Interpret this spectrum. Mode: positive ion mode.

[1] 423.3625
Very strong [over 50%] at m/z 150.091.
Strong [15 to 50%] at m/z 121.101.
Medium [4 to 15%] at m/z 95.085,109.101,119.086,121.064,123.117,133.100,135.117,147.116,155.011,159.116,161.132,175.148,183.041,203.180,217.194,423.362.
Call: Low-mass fragments fit 161.132 C12H17+, 150.091 C9H12NO+, 147.116 C11H15+, 135.117 C10H15+, 123.117 C9H15+, 121.101 C9H13+, 119.086 C9H11+, 109.101 C8H13+, 95.085 C7H11+. Elutes at 467 s.

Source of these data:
Source given for the study: food metagenome
Mass spectrometer: maXis
Study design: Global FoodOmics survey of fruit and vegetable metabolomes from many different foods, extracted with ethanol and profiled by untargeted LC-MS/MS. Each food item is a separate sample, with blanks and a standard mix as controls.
Method: dilution 1x
Extract: ethanol
Material: polluted grapefruit outer skin, washed, unexposed to air
Dataset: GFOP - Food - Plate16 fruit/veg
